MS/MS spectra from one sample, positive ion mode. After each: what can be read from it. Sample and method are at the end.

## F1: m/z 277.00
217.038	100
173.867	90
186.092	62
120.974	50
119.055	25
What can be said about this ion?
Likely inorganic or metal-containing ion. This scan alone may not settle the call. Eluted at 4.4 min.

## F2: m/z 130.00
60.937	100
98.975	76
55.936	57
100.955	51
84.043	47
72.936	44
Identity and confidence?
Likely inorganic or metal-containing ion. This scan alone may not settle the call. Eluted at 4.4 min.

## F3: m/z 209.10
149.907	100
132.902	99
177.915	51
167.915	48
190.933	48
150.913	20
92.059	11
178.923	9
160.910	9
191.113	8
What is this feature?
Likely inorganic or metal-containing ion. Eluted at 4.4 min.

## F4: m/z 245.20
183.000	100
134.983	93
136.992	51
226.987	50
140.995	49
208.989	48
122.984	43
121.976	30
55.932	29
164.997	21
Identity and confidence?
Likely inorganic or metal-containing ion. This scan alone may not settle the call. Eluted at 4.4 min.

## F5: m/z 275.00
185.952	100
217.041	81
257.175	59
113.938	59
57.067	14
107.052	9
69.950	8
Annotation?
Likely inorganic or metal-containing ion. This scan alone may not settle the call. Eluted at 4.4 min.

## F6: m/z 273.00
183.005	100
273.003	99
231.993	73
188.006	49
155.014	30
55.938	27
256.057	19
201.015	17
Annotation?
Likely inorganic or metal-containing ion. This scan alone may not settle the call. Eluted at 4.4 min.

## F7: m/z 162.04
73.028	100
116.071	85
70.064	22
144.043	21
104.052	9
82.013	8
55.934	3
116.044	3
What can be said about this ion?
Small ions: 73.028 C3H5O2+. No confident formula. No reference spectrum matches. Eluted at 4.5 min.

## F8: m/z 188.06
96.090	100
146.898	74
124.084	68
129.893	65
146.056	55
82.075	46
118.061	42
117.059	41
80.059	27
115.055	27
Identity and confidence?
Likely inorganic or metal-containing ion. This scan alone may not settle the call. Eluted at 4.5 min.

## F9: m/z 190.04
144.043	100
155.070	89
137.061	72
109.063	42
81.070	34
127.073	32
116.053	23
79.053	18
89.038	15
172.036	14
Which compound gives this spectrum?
Likely inorganic or metal-containing ion. This scan alone may not settle the call. Eluted at 4.5 min.

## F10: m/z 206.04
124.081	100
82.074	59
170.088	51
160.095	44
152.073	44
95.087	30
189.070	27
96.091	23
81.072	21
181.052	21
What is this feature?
Likely inorganic or metal-containing ion. This scan alone may not settle the call. Eluted at 4.5 min.

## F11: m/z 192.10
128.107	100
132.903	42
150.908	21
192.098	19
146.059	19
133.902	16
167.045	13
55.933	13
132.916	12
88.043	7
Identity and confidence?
Likely inorganic or metal-containing ion. This scan alone may not settle the call. Eluted at 4.5 min.

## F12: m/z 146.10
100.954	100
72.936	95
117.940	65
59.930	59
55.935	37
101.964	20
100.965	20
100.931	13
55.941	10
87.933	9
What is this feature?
Likely inorganic or metal-containing ion. Eluted at 4.5 min.

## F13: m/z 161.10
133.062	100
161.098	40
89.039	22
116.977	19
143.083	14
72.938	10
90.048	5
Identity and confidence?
Likely inorganic or metal-containing ion. This scan alone may not settle the call. Eluted at 4.5 min.

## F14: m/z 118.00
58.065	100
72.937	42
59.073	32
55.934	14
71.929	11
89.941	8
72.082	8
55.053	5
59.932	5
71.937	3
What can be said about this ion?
Likely inorganic or metal-containing ion. Eluted at 4.5 min.

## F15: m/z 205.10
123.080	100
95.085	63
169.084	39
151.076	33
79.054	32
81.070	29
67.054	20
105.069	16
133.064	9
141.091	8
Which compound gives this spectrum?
Likely inorganic or metal-containing ion. This scan alone may not settle the call. Eluted at 4.5 min.

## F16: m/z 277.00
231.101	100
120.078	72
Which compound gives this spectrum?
Likely inorganic or metal-containing ion. This scan alone may not settle the call. Eluted at 4.5 min.

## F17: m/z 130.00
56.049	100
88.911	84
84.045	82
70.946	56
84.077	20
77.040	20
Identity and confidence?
Likely inorganic or metal-containing ion. This scan alone may not settle the call. Eluted at 4.5 min.

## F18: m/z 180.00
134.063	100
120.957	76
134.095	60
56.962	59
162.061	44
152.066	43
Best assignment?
Likely inorganic or metal-containing ion. This scan alone may not settle the call. Eluted at 4.5 min.

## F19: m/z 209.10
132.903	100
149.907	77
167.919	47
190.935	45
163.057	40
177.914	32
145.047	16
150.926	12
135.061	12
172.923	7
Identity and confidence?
Likely inorganic or metal-containing ion. Eluted at 4.5 min.

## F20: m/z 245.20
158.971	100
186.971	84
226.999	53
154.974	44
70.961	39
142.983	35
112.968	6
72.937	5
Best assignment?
Likely inorganic or metal-containing ion. This scan alone may not settle the call. Eluted at 4.5 min.

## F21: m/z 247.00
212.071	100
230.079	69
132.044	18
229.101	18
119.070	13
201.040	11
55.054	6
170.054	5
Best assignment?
Small ions: 55.054 C4H7+. No confident formula. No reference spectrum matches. Eluted at 4.5 min.

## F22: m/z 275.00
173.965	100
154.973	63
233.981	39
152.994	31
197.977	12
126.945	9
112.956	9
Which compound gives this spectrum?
Likely inorganic or metal-containing ion. This scan alone may not settle the call. Eluted at 4.5 min.

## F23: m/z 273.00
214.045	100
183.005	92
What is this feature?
Likely inorganic or metal-containing ion. This scan alone may not settle the call. The spectrum may be mixed. Eluted at 4.5 min.

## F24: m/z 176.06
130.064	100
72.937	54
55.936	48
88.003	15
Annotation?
Likely inorganic or metal-containing ion. This scan alone may not settle the call. Eluted at 4.5 min.

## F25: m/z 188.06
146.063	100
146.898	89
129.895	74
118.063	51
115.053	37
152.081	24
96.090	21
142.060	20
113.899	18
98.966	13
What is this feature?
Likely inorganic or metal-containing ion. This scan alone may not settle the call. Eluted at 4.5 min.

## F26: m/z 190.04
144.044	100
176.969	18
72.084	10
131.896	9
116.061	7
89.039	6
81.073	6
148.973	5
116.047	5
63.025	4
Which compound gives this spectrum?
Likely inorganic or metal-containing ion. This scan alone may not settle the call. Eluted at 4.5 min.

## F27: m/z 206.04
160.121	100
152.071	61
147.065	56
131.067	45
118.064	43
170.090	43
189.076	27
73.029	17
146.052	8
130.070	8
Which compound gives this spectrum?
Likely inorganic or metal-containing ion. This scan alone may not settle the call. Eluted at 4.5 min.

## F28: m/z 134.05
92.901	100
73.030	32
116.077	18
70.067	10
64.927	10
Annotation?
Likely inorganic or metal-containing ion. This scan alone may not settle the call. Eluted at 4.5 min.

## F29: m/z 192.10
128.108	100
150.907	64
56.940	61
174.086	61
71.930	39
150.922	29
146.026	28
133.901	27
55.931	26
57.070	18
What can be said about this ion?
Likely inorganic or metal-containing ion. This scan alone may not settle the call. The spectrum may be mixed. Eluted at 4.5 min.

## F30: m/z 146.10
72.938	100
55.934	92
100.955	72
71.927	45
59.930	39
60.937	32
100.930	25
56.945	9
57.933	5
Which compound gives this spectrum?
Likely inorganic or metal-containing ion. Eluted at 4.5 min.

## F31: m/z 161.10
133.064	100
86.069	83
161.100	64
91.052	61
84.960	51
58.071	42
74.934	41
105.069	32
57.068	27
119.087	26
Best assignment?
Likely inorganic or metal-containing ion. This scan alone may not settle the call. Eluted at 4.5 min.

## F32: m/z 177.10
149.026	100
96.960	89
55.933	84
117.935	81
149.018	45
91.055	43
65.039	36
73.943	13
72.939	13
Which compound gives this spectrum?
Likely inorganic or metal-containing ion. This scan alone may not settle the call. Eluted at 4.5 min.

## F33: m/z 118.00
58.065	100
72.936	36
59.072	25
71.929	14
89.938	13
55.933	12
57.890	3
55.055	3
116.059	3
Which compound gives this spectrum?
Likely inorganic or metal-containing ion. This scan alone may not settle the call. Eluted at 4.5 min.

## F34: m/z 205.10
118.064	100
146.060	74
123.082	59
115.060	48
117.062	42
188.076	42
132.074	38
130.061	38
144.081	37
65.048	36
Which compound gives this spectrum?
Likely inorganic or metal-containing ion. This scan alone may not settle the call. Eluted at 4.5 min.

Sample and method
Species: Mus musculus
Mass spectrometer: ABI Sciex 5600 TripleTOF
Sample: genotype: Ahr heterozygous (Ahr+/-); treatment: none (chow diet); material: serum; chromatography: Reversed phase; ACQUITY UPLC BEH C18 (100 x 2.1mm,1.7um)
Study: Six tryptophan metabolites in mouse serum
